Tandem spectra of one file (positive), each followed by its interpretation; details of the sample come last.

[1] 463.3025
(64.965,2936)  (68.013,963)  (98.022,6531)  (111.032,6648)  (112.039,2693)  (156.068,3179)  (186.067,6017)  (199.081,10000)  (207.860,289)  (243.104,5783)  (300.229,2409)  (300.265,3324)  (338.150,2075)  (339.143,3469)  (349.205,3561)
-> Tentative composition C25H44NaO6+. A better scan would help confirm this. RT = 2.6 min

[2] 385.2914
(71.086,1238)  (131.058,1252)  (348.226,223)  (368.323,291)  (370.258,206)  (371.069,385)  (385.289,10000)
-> Tentative composition C20H42NaO5+. Another ion of the same compound would help confirm this. RT = 2.7 min

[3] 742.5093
(125.097,530) [C8H13O+]  (149.093,224)  (179.138,209)  (263.165,245)  (265.179,424) [C16H25O3+]  (321.209,237)  (349.238,686) [C21H33O4+]  (407.280,383)  (431.269,249)  (435.306,480) [C26H43O5+]  (449.290,452) [C26H41O6+]  (461.327,256)  (639.438,389)  (640.422,237)  (657.437,3779) [C39H61O8+ (loss of CH11NO3)]  (658.439,1023)  (659.441,369)  (675.450,10000) [C39H63O9+ (loss of CH9NO2)]  (676.455,4324)  (677.456,1311)  (689.460,511) [C40H65O9+ (loss of 2 H2O + NH3)]  (690.463,226)  (707.468,774) [C40H67O10+ (loss of H2O + NH3)]  (708.474,564)  (709.475,242)  (742.512,7324) [C40H72NO11+ precursor]
-> [M+NH4]+ of C40H68O11; best candidate, uncertain: Nigericin, COC1CC(CC2CCC(C)C(C(C)C(=O)O)O2)OC2(OC(C)(C3CCC(C)(C4OC(C5OC(O)(CO)C(C)CC5C)CC4C)O3)CC2C)C1C. Confidence 0.54. RT = 2.7 min.
Ranked candidates for C40H68O11 [M+NH4]+: Nigericin, COC1CC(CC2CCC(C)C(C(C)C(=O)O)O2)OC2(OC(C)(C3CCC(C)(C4OC(C5OC(O)(CO)C(C)CC5C)CC4C)O3)CC2C)C1C 54%; Abierixin, COC1CC(CC(O)CCC(C)C=C(C)C(=O)O)OC2(OC(C)(C3CCC(C)(C4OC(C5OC(O)(CO)C(C)CC5C)CC4C)O3)CC2C)C1C 18%; something else 28%

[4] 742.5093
(57.034,810) [C3H5O+]  (59.048,807) [C3H7O+]  (83.087,927) [C6H11+]  (95.086,876) [C7H11+]  (105.067,1041)  (107.085,2903) [C8H11+]  (123.080,1846) [C8H11O+]  (125.097,10000) [C8H13O+]  (126.098,1234)  (135.085,1110)  (137.096,1130) [C9H13O+]  (143.104,1462)  (149.095,4243) [C10H13O+]  (149.131,1530) [C11H17+]  (150.097,1047)  (153.090,730) [C9H13O2+]  (159.118,856) [C12H15+]  (167.105,3301) [C10H15O2+]  (179.103,754)  (189.161,792)  (205.124,780)  (207.136,2698) [C13H19O2+]  (247.167,1711) [C16H23O2+]  (263.163,1643) [C16H23O3+]  (265.178,3706) [C16H25O3+]  (303.189,1443)  (321.207,1478) [C19H29O4+]  (331.224,800) [C21H31O3+]  (389.261,740)  (435.309,1053) [C26H43O5+]  (487.336,940)  (497.332,734) [C24H49O10+]  (639.424,929) [C39H59O7+]  (657.436,1248) [C39H61O8+ (loss of CH11NO3)]  (658.440,1177)  (675.450,876) [C39H63O9+ (loss of CH9NO2)]
-> Tentative composition C40H72NO11+. A better scan would help confirm this. Confidence 0.83. RT = 2.7 min.
Ranked candidates for C40H68O11 [M+NH4]+: Nigericin, COC1CC(CC2CCC(C)C(C(C)C(=O)O)O2)OC2(OC(C)(C3CCC(C)(C4OC(C5OC(O)(CO)C(C)CC5C)CC4C)O3)CC2C)C1C 19%; Abierixin, COC1CC(CC(O)CCC(C)C=C(C)C(=O)O)OC2(OC(C)(C3CCC(C)(C4OC(C5OC(O)(CO)C(C)CC5C)CC4C)O3)CC2C)C1C 3%; something else 78%

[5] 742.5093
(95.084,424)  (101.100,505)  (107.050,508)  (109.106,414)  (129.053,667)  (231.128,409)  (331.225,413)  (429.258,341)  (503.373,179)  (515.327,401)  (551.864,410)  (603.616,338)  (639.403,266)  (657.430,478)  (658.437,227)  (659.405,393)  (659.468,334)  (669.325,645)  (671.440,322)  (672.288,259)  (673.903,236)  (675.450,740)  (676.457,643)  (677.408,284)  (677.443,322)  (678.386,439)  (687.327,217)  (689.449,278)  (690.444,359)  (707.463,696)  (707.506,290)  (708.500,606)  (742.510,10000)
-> Tentative composition C40H72NO11+. A better scan would help confirm this. RT = 2.8 min

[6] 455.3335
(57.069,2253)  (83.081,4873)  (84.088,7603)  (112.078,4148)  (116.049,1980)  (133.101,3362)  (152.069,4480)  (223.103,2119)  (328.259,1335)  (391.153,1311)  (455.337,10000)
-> Tentative composition C24H48NaO6+. A better scan would help confirm this. Some main peaks are unassigned, so the spectrum may be mixed. RT = 2.8 min

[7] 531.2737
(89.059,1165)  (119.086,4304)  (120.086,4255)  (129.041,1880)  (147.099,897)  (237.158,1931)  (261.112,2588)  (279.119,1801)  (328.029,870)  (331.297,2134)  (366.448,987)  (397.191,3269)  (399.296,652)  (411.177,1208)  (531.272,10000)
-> Small ions: 119.086 C9H11+, 89.059 C4H9O2+. Possible markers: 89.059 (polyethylene glycol unit). No formula scored well. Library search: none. RT = 2.8 min

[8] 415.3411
(57.034,958) [C3H5O+]  (57.070,803) [C4H9+]  (67.053,286) [C5H7+]  (71.084,319) [C5H11+]  (75.044,4080) [C3H7O2+]  (76.046,133)  (83.086,1157) [C6H11+]  (85.101,439) [C6H13+]  (87.042,422)  (95.083,475)  (97.076,85)  (99.080,208) [C6H11O+]  (99.118,630) [C7H15+]  (109.096,674)  (111.113,291)  (123.116,739) [C9H15+]  (127.108,154)  (127.143,190)  (131.024,105)  (131.070,2240) [C6H11O3+]  (137.133,196) [C10H17+]  (151.144,308)  (249.253,279)  (255.323,183)  (267.271,1438)  (268.267,657)  (325.304,169)  (341.314,293)  (415.339,10000) [C24H47O5+ precursor]
-> C24H47O5+; most likely C24H46O5 as [M+H]+. No structure assigned. Confidence 0.77. RT = 2.8 min

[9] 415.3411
(55.053,638) [C4H7+]  (57.033,10000) [C3H5O+]  (57.071,3210) [C4H9+]  (59.049,425) [C3H7O+]  (67.054,973) [C5H7+]  (69.069,967) [C5H9+]  (71.048,1005) [C4H7O+]  (71.086,1863) [C5H11+]  (75.043,3708) [C3H7O2+]  (81.072,529)  (85.100,884) [C6H13+]  (95.086,1186) [C7H11+]  (96.093,1107)  (109.103,422)  (119.087,799)  (136.071,816)  (193.087,1063)  (360.902,768)  (384.954,259)
-> C24H47O5+; most likely C24H46O5 as [M+H]+. No structure assigned. Likely class: Glycerolipids. Confidence 0.77. RT = 2.8 min.
Ranked candidates for C24H48O6 [M+H-H2O]+: 3-(2,3-Dihydroxypropoxy)-2-hydroxypropyl stearate, CCCCCCCCCCCCCCCCCC(=O)OCC(O)COCC(O)CO 11%; [2-(2,3-dihydroxypropoxy)-3-hydroxypropyl] octadecanoate, CCCCCCCCCCCCCCCCCC(=O)OCC(CO)OCC(O)CO 3%; something else 86%

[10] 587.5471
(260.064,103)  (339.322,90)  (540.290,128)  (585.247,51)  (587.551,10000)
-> Tentative composition C36H72N2NaO2+. Another ion of the same compound would help confirm this. RT = 2.8 min

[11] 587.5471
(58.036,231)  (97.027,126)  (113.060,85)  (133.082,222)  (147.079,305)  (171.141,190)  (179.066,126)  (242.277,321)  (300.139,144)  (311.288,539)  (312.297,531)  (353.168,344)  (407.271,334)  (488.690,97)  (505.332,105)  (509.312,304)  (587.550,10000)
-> Ion formula C36H72N2NaO2+; adduct and structure open. Another ion of the same compound would help confirm this. RT = 2.8 min

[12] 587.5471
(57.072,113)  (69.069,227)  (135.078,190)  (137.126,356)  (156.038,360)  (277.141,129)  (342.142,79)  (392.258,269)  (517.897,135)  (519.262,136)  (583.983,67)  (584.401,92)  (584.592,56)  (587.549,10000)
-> Tentative composition C36H72N2NaO2+. Another ion of the same compound would help confirm this. RT = 2.9 min

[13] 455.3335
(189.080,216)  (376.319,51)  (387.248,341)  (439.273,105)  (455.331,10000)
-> Tentative composition C24H48NaO6+. A better scan would help confirm this. RT = 2.9 min

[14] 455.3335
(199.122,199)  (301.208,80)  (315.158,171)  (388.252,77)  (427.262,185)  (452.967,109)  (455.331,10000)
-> Tentative composition C24H48NaO6+. A better scan would help confirm this. RT = 2.9 min

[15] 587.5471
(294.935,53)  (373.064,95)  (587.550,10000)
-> Ion formula C36H72N2NaO2+; adduct and structure open. Another ion of the same compound would help confirm this. RT = 2.9 min

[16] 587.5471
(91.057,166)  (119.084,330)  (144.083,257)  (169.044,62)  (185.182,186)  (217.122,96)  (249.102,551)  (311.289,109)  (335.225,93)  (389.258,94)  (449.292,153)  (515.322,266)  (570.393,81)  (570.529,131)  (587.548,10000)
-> Tentative composition C36H72N2NaO2+. Another ion of the same compound would help confirm this. RT = 2.9 min

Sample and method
Species: Antarctic bacteria
MS platform: Agilent QTOF
Study: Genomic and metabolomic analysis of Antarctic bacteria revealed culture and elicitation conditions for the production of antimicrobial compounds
Keywords: Metabolome, Antarctic, Bacteria
